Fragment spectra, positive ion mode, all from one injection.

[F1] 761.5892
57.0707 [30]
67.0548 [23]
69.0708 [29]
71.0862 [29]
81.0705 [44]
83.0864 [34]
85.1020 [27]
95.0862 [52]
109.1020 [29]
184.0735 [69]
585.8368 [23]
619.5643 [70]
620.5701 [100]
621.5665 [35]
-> Ion formula probably C42H83NO8P+. What was isolated is the M+1 isotope of that ion. (p = 0.89). Elutes at 38.2 min. CE 30.

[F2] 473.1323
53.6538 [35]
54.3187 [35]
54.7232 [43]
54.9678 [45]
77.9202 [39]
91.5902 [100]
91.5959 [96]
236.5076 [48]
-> The ion is C21H26KN2O8+. Another ion of the same compound would help confirm this. Much of the strong signal is not assigned to this ion. Elutes at 38.4 min. CE 30.

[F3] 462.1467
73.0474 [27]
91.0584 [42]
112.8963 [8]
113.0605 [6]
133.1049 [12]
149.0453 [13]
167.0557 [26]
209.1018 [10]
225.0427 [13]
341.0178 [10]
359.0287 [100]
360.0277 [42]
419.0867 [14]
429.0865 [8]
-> Reads as siloxane background ion. (p = 0.95). Elutes at 38.4 min. CE 30.

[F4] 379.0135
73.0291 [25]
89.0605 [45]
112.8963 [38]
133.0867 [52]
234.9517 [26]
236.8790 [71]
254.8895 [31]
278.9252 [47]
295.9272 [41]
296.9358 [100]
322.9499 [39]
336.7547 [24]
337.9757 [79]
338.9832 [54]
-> Reads as inorganic or metal-containing ion. (p = 0.80). Elutes at 38.5 min. CE 30.

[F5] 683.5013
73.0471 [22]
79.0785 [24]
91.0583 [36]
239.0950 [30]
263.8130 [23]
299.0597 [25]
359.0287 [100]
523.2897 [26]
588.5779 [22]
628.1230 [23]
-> The ion is C41H72KO5+. Another ion of the same compound would help confirm this. Much of the strong signal is not assigned to this ion. The spectrum may be mixed. Elutes at 38.3 min. CE 30.

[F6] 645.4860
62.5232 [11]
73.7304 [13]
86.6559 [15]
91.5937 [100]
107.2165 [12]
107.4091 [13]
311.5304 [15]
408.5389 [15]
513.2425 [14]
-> The ion is C38H70KO5+. Another ion of the same compound would help confirm this. Much of the strong signal is not assigned to this ion. Elutes at 38.3 min. CE 30.

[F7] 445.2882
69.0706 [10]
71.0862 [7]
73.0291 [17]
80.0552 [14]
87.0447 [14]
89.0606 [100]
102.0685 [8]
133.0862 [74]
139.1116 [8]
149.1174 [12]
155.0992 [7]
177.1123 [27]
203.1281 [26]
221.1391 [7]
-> No formula scored well. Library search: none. Elutes at 38.5 min. CE 30.

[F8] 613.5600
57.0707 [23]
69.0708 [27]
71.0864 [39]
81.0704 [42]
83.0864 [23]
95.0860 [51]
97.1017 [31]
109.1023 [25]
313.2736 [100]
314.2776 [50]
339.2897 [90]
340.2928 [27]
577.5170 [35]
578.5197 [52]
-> The ion is C37H74NO5+. What was isolated is the M+1 isotope of that ion. (p = 0.98). Elutes at 38.5 min. CE 30.

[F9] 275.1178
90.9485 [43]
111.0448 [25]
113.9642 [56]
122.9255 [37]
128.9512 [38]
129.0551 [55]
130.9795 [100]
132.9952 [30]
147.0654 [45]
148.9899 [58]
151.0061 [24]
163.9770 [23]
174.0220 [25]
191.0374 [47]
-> Likely iron adduct ion: FeC11H25NO3+. (p = 0.91). Elutes at 38.4 min. CE 30.

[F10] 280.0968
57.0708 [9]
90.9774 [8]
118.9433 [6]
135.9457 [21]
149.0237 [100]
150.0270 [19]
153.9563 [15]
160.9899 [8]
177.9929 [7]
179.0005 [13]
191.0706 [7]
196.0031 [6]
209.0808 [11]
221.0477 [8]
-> Candidate ion formulas, none certain: C17H14NO3+ (score 0.48, explains 32%). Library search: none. Elutes at 38.5 min. CE 30.

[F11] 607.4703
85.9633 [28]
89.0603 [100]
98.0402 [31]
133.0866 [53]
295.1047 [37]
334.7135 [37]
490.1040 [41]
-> The ion is C35H68KO5+. Another ion of the same compound would help confirm this. Much of the strong signal is not assigned to this ion. Elutes at 38.5 min. CE 30.

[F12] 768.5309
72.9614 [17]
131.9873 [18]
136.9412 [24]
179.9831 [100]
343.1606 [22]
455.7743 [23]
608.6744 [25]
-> Ion formula probably C41H80KNO7P+. Another ion of the same compound would help confirm this. (p = 0.72). Elutes at 38.3 min. CE 30.
Assigned peaks: 179.9831 = C2H8KNO4P+

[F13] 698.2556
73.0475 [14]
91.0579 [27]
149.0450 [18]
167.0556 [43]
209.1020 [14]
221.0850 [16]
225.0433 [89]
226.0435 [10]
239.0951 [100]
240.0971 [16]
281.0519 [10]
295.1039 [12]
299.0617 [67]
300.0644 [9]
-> Reads as siloxane background ion. (p = 0.95). Elutes at 38.5 min. CE 30.

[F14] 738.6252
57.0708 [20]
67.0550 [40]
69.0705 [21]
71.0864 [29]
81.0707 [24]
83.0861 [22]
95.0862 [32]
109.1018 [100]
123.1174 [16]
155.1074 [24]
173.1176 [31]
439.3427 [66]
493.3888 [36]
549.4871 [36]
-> Ion formula probably C44H84NO7+. Elutes at 38.2 min. CE 30.
Assigned peaks: 57.0708 = C4H9+; 67.0550 = C5H7+; 69.0705 = C5H9+; 71.0864 = C5H11+; 81.0707 = C6H9+; 83.0861 = C6H11+; 95.0862 = C7H11+; 109.1018 = C8H13+; 123.1174 = C9H15+; 155.1074 = C9H15O2+; 173.1176 = C9H17O3+; 439.3427 = C26H47O5+; 493.3888 = C30H53O5+

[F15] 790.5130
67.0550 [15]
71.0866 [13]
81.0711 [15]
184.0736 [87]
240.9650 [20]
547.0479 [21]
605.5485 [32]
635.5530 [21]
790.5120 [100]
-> Ion formula probably C41H79KNNaO7P+. Another ion of the same compound would help confirm this. (p = 0.77). Elutes at 38.3 min. CE 30.
Assigned peaks: 67.0550 = C5H7+; 71.0866 = C5H11+; 81.0711 = C6H9+; 605.5485 = C37H74NaO4+; 790.5120 = precursor

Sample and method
Organism listed for the study: Reticulitermes speratus
Acquired on: Q Exactive
Sample: isolate: SMC_MT548; tissue: Soldier midgut content; organism: Reticulitermes speratus
